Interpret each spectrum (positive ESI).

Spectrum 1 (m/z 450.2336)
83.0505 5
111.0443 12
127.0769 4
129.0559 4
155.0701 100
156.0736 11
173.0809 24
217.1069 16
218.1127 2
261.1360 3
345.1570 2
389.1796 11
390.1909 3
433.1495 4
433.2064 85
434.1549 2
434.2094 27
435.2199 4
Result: Precursor loses NH3 to 433.2064. Likely 1,4,7,14,17,20-hexaoxacyclohexacosane-8,13,21,26-tetrone, O=C1CCCCC(=O)OCCOCCOC(=O)CCCCC(=O)OCCOCCO1 (C20H32O10, [M+NH4]+). Class: Carboxylic acids and derivatives. tR 4.7 min.
Structure candidates for C20H32O10 [M+NH4]+, most likely first: 1,4,7,14,17,20-hexaoxacyclohexacosane-8,13,21,26-tetrone, O=C1CCCCC(=O)OCCOCCOC(=O)CCCCC(=O)OCCOCCO1, p=0.74; something else, p=0.26

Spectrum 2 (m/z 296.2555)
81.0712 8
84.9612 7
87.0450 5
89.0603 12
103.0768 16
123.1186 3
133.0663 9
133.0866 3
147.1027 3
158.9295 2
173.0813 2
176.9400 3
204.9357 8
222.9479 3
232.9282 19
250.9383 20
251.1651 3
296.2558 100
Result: Low-mass fragments fit 89.0603 C4H9O2+, 87.0450 C4H7O2+, 81.0712 C6H9+. Often a marker: 89.0603 (polyethylene glycol unit); isomers are possible. tR 4.7 min.

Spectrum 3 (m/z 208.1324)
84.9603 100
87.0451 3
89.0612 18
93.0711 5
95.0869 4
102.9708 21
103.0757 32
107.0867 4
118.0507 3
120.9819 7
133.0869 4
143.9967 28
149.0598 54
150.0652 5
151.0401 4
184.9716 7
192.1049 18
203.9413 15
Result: Precursor loses C3H9N to 149.0598. Fragments: 149.0598 C9H9O2+, 103.0757 C5H11O2+, 93.0711 C7H9+. Best ion formula, uncertain: C12H18NO2+. Much of the strong signal is not assigned to this ion. tR 4.8 min.

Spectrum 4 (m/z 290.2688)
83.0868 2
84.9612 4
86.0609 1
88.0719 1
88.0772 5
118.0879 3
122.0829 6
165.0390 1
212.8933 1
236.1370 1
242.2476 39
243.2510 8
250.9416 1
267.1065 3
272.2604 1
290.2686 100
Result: C16H36NO3+; most likely C16H35NO3 as [M+H]+. No structure assigned. Class: Organonitrogen compounds. tR 4.8 min.
Structure candidates for C16H35NO3 [M+H]+, most likely first: N,N-bis(2-hydroxyethyl)dodecan-1-amine oxide, CCCCCCCCCCCC[N+]([O-])(CCO)CCO, p=0.46; something else, p=0.54

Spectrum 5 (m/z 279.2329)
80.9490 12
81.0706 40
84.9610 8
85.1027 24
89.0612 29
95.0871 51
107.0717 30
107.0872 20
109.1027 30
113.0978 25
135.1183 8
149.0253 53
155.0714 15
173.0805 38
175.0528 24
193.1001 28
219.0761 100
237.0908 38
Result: Ion formula C18H31O2+; adduct and structure open. This scan alone may not settle the call. Much of the strong signal is not assigned to this ion. tR 4.8 min.

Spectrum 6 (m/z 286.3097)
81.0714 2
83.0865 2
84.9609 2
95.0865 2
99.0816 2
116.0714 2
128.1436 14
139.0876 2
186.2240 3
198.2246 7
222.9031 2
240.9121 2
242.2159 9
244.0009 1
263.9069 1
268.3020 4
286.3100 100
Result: Precursor loses H2O to 268.3020. Best ion formula, uncertain: C18H40NO+. This scan alone may not settle the call. tR 4.9 min.

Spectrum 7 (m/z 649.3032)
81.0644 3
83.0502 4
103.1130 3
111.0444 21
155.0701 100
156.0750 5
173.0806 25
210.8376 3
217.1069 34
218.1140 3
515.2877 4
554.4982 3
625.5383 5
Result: Best ion formula, uncertain: C30H49O15+. tR 4.9 min.
Structure candidates for C30H48O15 [M+H]+, most likely first: O=C1CCCCC(=O)OCCOCCOC(=O)CCCCC(=O)OCCOCCOC(=O)CCCCC(=O)OCCOCCO1 (in silico), p=0.22; something else, p=0.78

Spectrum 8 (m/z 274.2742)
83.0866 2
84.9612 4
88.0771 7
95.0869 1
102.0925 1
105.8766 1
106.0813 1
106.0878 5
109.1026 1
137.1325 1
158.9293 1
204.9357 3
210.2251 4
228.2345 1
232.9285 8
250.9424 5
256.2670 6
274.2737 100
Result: Precursor loses C2H6O to 228.2345. Ion formula C16H36NO2+; adduct and structure open. Class: Fatty Acyls. This scan alone may not settle the call. tR 4.9 min.

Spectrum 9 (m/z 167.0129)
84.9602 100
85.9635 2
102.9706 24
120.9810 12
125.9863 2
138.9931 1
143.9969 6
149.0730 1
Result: Reads as inorganic or metal-containing ion. tR 5.0 min.

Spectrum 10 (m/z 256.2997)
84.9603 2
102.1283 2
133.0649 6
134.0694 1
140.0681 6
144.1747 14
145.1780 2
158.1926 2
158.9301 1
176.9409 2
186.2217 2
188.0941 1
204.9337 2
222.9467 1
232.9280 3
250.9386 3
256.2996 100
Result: Ion formula C17H38N+; adduct and structure open. This scan alone may not settle the call. tR 5.0 min.

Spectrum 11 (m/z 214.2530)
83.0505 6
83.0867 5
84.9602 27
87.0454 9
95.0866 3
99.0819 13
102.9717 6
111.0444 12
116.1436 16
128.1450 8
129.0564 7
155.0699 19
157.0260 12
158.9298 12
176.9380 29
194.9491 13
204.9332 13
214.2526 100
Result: Best ion formula, uncertain: C14H32N+. This spectrum alone may not be enough to confirm it. Much of the strong signal is not assigned to this ion. tR 5.0 min.

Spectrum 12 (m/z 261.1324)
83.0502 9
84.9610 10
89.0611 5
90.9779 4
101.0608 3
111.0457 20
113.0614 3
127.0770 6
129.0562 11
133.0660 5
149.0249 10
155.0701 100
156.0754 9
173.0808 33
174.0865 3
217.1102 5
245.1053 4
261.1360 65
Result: Probably not a sample metabolite as such: magnesium adduct ion, MgC12H19N3O2+. tR 5.0 min.

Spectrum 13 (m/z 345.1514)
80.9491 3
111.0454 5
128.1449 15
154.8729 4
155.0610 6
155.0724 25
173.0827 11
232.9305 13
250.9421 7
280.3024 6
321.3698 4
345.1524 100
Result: Ion formula C14H26NaO8+; adduct and structure open. This ion alone may not settle the call. tR 5.1 min.

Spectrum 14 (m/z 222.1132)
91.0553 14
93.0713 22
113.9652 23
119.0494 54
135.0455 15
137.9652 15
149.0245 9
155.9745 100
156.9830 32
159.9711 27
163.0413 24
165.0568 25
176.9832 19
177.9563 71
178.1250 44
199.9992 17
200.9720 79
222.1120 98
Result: Precursor loses CO2 to 178.1250, C3H9N to 163.0413, C5H7NO3 to 93.0713. Ion formula C12H16NO3+; adduct and structure open. Much of the strong signal is not assigned to this ion. tR 5.1 min.

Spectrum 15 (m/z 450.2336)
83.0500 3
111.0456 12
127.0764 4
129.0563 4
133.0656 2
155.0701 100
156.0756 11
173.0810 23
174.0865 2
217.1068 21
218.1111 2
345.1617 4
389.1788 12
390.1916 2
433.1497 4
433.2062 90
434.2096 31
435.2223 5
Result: Precursor loses NH3 to 433.2062. Likely 1,4,7,14,17,20-hexaoxacyclohexacosane-8,13,21,26-tetrone, O=C1CCCCC(=O)OCCOCCOC(=O)CCCCC(=O)OCCOCCO1 (C20H32O10, [M+NH4]+). Class: Carboxylic acids and derivatives. tR 5.1 min.
Structure candidates for C20H32O10 [M+NH4]+, most likely first: 1,4,7,14,17,20-hexaoxacyclohexacosane-8,13,21,26-tetrone, O=C1CCCCC(=O)OCCOCCOC(=O)CCCCC(=O)OCCOCCO1, p=0.74; something else, p=0.26

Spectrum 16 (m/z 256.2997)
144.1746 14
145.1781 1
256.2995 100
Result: Ion formula C17H38N+; adduct and structure open. Class: Organonitrogen compounds. tR 5.1 min.

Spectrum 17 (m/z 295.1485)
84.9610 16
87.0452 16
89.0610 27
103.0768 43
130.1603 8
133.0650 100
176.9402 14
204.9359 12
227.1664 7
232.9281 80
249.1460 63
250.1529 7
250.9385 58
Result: Precursor loses CH2O2 to 249.1460. Low-mass fragments fit 130.1603 C8H20N+, 89.0610 C4H9O2+, 87.0452 C4H7O2+. Often a marker: 89.0610 (polyethylene glycol unit); isomers are possible. tR 5.1 min.

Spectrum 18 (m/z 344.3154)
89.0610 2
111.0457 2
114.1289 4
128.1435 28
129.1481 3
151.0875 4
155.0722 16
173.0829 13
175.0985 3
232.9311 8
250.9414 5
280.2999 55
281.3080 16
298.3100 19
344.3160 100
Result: Precursor loses CH2O2 to 298.3100, CH2O2 + H2O to 280.2999. Tentatively CCCCCCCCCCCCCCCCNC(C(=O)O)C(C)O or a related isomer (C20H41NO3, [M+H]+). Class: Carboxylic acids and derivatives. tR 5.2 min.
Structure candidates for C20H41NO3 [M+H]+, most likely first: CCCCCCCCCCCCCCCCNC(C(=O)O)C(C)O, p=0.60; CCCCCCCCCCCCCCCCCNC(CO)C(=O)O, p=0.18; something else, p=0.22

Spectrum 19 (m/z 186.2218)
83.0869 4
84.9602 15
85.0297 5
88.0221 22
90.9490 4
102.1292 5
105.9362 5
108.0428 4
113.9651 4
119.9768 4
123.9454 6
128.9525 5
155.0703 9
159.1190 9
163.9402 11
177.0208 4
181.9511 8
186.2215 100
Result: Best ion formula, uncertain: C12H28N+. This spectrum alone may not be enough to confirm it. tR 5.2 min.

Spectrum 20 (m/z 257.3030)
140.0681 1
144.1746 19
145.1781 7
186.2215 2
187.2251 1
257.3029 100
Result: Ion formula C17H38N+; adduct and structure open. Class: Organonitrogen compounds. What was isolated is the M+1 isotope of that ion. tR 5.2 min.

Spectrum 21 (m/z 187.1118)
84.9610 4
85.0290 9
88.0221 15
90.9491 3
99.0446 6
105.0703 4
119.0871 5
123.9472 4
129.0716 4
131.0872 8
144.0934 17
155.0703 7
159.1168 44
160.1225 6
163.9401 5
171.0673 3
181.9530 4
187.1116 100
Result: Precursor loses CO to 159.1168. Best ion formula, uncertain: C13H15O+. This scan alone may not settle the call. tR 5.2 min.

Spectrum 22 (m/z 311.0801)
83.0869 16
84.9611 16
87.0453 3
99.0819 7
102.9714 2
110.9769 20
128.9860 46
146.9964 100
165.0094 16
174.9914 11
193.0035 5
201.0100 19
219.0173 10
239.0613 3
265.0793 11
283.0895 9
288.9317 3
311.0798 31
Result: Low-mass fragments fit 83.0869 C6H11+. Ranked ion formulas (unconfirmed): C12H15N4O4S+ 0.27. tR 5.3 min.

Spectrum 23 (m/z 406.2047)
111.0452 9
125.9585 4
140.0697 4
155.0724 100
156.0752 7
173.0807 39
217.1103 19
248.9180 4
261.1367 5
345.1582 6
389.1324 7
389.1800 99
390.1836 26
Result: Precursor loses NH3 to 389.1800. Tentatively 1,4,7,14,17-pentaoxacyclotricosane-8,13,18,23-tetrone, O=C1CCCCC(=O)OCCOC(=O)CCCCC(=O)OCCOCCO1 or a related isomer (C18H28O9, [M+NH4]+). tR 5.3 min.
Structure candidates for C18H28O9 [M+NH4]+, most likely first: 1,4,7,14,17-pentaoxacyclotricosane-8,13,18,23-tetrone, O=C1CCCCC(=O)OCCOC(=O)CCCCC(=O)OCCOCCO1, p=0.36; something else, p=0.64

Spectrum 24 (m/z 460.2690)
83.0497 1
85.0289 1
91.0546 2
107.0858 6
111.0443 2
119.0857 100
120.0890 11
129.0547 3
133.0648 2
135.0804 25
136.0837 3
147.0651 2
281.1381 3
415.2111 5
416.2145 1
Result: Best ion formula, uncertain: C26H38NO6+. This scan alone may not settle the call. tR 5.3 min.

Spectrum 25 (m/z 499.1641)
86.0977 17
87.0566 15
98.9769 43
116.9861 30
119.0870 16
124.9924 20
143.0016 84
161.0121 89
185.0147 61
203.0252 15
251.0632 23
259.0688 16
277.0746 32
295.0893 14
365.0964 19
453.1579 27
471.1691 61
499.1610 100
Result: Precursor loses CO to 471.1691, CH2O2 to 453.1579. Low-mass fragments fit 87.0566 C3H7N2O+, 86.0977 C5H12N+. Often a marker: 86.0977 (leucine or isoleucine immonium); isomers are possible. tR 5.4 min.

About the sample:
Organism or sample type: Homo sapiens
MS platform: Q Exactive
Study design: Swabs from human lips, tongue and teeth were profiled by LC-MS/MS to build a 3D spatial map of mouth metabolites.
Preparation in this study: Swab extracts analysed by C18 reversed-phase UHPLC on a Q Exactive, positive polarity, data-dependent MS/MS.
Method: C18 RP-UHPLC, Q Exactive, positive mode
Material: mouth swab
Dataset: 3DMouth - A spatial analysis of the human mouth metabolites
